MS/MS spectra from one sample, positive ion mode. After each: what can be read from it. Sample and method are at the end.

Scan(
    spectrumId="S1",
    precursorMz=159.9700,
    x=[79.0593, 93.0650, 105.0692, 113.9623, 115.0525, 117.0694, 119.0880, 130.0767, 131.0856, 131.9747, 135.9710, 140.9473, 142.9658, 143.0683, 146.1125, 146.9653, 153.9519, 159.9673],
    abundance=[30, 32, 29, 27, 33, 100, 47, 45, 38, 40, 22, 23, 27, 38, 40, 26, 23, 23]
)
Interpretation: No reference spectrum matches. No confident formula. Mass differences fit CO to 131.9747. Eluted at 2.4 min.

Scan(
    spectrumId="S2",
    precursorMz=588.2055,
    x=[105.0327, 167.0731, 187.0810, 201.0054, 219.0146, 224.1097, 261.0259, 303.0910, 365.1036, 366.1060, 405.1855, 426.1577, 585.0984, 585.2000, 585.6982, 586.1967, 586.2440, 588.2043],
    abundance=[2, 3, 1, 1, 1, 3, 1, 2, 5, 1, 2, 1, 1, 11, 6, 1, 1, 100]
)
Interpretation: The ion is C27H35NNaO12+. Another ion of the same compound would help confirm this. Eluted at 2.4 min.

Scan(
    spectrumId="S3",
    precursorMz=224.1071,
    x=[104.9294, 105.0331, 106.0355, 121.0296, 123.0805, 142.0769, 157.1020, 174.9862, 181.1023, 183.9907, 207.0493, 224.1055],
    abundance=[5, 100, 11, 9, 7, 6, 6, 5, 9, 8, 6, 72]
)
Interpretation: Tentative composition C15H14NO+. Eluted at 2.4 min.
Assigned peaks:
- 224.1055 C15H14NO+ precursor
- 181.1023 C14H13+ loss of HNCO
- 157.1020 C12H13+ loss of C3HNO
- 105.0331 C7H5O+ loss of C8H9N

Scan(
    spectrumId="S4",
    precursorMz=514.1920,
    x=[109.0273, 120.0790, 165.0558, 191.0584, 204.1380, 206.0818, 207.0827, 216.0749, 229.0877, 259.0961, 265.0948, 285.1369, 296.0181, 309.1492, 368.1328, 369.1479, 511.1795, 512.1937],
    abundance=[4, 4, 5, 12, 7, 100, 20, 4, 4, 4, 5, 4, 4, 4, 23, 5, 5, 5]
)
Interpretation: Ion C23H32NO12+, likely [M+H]+ of C23H31NO12; structure open. Likely class: Quinolines and derivatives. This scan alone may not settle the call. Eluted at 2.5 min.
Assigned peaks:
- 368.1328 C17H22NO8+ loss of C6H10O4
- 259.0961 C15H15O4+
- 206.0818 C11H12NO3+
- 204.1380 C13H18NO+
- 165.0558 C9H9O3+
Ranked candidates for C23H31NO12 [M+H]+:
- COc1cc(=O)n(C)c2c(OC3OC(COC4OC(C)C(O)C(O)C4O)C(O)C(O)C3O)cccc12 (in silico) (13%)
- something else (87%)

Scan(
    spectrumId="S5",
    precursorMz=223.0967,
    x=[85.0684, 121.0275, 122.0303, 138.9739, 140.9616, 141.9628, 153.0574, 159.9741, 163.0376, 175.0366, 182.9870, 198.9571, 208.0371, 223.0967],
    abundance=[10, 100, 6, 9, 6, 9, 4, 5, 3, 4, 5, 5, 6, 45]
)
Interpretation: Ion C12H15O4+, likely [M+H]+ of C12H14O4; structure open. Likely class: Benzene and substituted derivatives. This scan alone may not settle the call. Eluted at 2.5 min.
Assigned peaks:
- 223.0967 C12H15O4+ precursor
- 121.0275 C7H5O2+ loss of C5H10O2

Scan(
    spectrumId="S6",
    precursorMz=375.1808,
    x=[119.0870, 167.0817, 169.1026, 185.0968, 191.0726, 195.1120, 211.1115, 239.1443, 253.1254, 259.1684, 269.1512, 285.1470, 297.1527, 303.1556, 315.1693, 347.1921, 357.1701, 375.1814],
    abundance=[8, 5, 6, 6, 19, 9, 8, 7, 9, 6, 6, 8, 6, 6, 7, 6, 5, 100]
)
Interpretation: Tentative composition C21H27O6+. Eluted at 2.6 min.

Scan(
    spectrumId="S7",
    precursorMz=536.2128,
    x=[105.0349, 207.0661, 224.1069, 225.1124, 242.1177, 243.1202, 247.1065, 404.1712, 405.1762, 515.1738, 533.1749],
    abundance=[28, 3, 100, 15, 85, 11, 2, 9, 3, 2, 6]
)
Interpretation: Tentative composition C26H34NO11+. Eluted at 2.6 min.
Assigned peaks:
- 404.1712 C21H26NO7+ loss of C5H8O4
- 242.1177 C15H16NO2+
- 224.1069 C15H14NO+
- 105.0349 C7H5O+

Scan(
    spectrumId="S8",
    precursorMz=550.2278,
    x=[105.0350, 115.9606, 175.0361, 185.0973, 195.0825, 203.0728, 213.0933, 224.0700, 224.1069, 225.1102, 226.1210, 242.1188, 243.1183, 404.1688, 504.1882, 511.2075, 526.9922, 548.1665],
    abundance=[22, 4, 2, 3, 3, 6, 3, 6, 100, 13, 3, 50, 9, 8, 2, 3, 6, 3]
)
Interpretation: Tentative composition C27H36NO11+. This scan alone may not settle the call. Eluted at 2.6 min.
Assigned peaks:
- 404.1688 C21H26NO7+ loss of C6H10O4
- 243.1183 C19H15+
- 242.1188 C15H16NO2+
- 224.1069 C15H14NO+
- 224.0700 C14H10NO2+
- 105.0350 C7H5O+

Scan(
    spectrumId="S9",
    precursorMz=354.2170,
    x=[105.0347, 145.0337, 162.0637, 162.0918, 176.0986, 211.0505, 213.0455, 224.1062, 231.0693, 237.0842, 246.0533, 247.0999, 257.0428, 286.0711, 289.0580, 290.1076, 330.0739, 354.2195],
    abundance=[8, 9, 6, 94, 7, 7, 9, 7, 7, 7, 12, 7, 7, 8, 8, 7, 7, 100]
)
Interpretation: Ion C21H28N3O2+, likely [M+H]+ of C21H27N3O2; structure open. This scan alone may not settle the call. Eluted at 2.7 min.
Assigned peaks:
- 354.2195 C21H28N3O2+ precursor
- 224.1062 C15H14NO+ loss of C6H14N2O
- 211.0505 C12H7N2O2+ loss of C9H21N
- 162.0918 C10H12NO+ loss of C11H16N2O
- 105.0347 C7H5O+
Ranked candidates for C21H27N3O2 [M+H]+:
- N-[4-[3-aminopropyl(benzoyl)amino]butyl]benzamide, NCCCN(CCCCNC(=O)c1ccccc1)C(=O)c1ccccc1 (21%)
- N-[4-(3-benzamidopropylamino)butyl]benzamide, O=C(NCCCCNCCCNC(=O)c1ccccc1)c1ccccc1 (5%)
- something else (74%)

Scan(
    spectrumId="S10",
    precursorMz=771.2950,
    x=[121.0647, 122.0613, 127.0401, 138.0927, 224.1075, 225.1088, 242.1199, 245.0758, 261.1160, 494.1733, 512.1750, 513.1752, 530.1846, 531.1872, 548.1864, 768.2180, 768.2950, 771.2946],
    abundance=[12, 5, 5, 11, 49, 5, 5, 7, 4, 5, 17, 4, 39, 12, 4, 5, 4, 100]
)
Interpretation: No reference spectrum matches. No confident formula. Fragments with one fitting formula: 138.0927 C8H12NO+, 122.0613 C7H8NO+. Eluted at 2.7 min.

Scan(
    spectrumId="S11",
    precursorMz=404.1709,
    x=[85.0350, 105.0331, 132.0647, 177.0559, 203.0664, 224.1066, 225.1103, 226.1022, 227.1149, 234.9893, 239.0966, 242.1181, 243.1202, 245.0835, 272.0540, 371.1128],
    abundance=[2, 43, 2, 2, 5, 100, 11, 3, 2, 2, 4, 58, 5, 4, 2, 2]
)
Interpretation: Tentatively O=C(NCC(OC1OC(CO)C(O)C(O)C1O)c1ccccc1)c1ccccc1 or a related isomer (C21H25NO7, [M+H]+). Eluted at 2.7 min.
Assigned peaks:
- 242.1181 C15H16NO2+ loss of C6H10O5
- 224.1066 C15H14NO+ loss of C6H12O6
- 105.0331 C7H5O+
Ranked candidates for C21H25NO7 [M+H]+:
- O=C(NCC(OC1OC(CO)C(O)C(O)C1O)c1ccccc1)c1ccccc1 (67%)
- something else (33%)

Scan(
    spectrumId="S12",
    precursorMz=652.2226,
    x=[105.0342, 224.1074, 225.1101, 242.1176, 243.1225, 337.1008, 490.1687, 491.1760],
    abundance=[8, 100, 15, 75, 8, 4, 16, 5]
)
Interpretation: Tentative composition C30H38NO15+. Eluted at 2.7 min.
Assigned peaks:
- 491.1760 C21H31O13+ loss of C9H7NO2
- 242.1176 C15H16NO2+
- 224.1074 C15H14NO+
- 105.0342 C7H5O+

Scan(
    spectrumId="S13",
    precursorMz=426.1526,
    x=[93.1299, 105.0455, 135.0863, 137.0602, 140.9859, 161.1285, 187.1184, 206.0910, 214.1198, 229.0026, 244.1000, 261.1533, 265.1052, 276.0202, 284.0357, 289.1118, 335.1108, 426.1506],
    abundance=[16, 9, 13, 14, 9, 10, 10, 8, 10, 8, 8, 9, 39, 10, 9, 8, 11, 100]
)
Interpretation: Ion C21H25NNaO7+, likely [M+Na]+ of C21H25NO7; structure open. Another ion of the same compound would help confirm this. Eluted at 2.7 min.
Assigned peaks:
- 426.1506 C21H25NNaO7+ precursor
- 214.1198 C12H17NNaO+
- 137.0602 C8H9O2+

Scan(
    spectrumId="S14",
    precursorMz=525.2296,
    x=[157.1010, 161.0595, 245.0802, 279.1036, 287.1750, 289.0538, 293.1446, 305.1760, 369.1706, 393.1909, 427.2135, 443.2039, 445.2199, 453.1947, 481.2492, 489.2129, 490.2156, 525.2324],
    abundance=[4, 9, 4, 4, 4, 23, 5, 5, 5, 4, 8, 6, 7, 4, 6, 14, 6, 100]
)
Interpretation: Tentative composition C24H38NaO11+. This scan alone may not settle the call. Eluted at 2.8 min.
Assigned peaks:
- 525.2324 C24H38NaO11+ precursor
- 445.2199 C23H34NaO7+ loss of CH4O4
- 369.1706 C22H25O5+ loss of C2H13NaO6
- 305.1760 C18H25O4+
- 161.0595 C10H9O2+
- 157.1010 C12H13+

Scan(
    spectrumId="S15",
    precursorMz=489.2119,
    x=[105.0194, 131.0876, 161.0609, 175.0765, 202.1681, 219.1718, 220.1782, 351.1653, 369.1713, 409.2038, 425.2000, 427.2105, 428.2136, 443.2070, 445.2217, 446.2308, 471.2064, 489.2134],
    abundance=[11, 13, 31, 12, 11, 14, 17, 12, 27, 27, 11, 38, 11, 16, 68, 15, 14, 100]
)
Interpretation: Tentative composition C26H33O9+. Eluted at 2.8 min.
Assigned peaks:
- 489.2134 C26H33O9+ precursor
- 471.2064 C26H31O8+ loss of H2O
- 445.2217 C25H33O7+ loss of CO2
- 443.2070 C25H31O7+ loss of CH2O2
- 427.2105 C25H31O6+ loss of CH2O3
- 425.2000 C25H29O6+ loss of CH2O2 + H2O
- 409.2038 C25H29O5+ loss of CH4O4
- 369.1713 C22H25O5+ loss of C4H8O4
- 351.1653 C15H27O9+ loss of C11H6
- 175.0765 C11H11O2+
- 161.0609 C10H9O2+
- 105.0194 C3H5O4+
Ranked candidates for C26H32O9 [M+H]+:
- Limonoate A-ring-lactone, CC1(C)OC2CC(=O)OCC23C1CC(=O)C1(C)C3CCC(C)(C(O)c2ccoc2)C12OC2C(=O)O (29%)
- Ichangin, CC(C)(O)C1CC(=O)C2(C)C(CCC3(C)C(c4ccoc4)OC(=O)C4OC432)C12COC(=O)CC2O (7%)
- isolimonoic acid, CC1(C)OCC2(C(O)CC(=O)O)C1CC(=O)C1(C)C2CCC2(C)C(c3ccoc3)OC(=O)C3OC321 (4%)
- COCC1OC(C)(C)C2CC(=O)C3(C)C(CCC4(C(=O)O)C(c5ccoc5)OC(=O)C5OC534)C12C (in silico) (3%)
- something else (57%)

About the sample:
Organism: Citrus sinensis
MS platform: maXis 4G
Preparation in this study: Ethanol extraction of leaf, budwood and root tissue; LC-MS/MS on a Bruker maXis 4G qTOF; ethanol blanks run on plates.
Material: Roots
Extract: ethanol
Disease rating: 2.5
Strain: Valencia scion
Genotype: rootstock Swingle
Setting: orchard grove
Study: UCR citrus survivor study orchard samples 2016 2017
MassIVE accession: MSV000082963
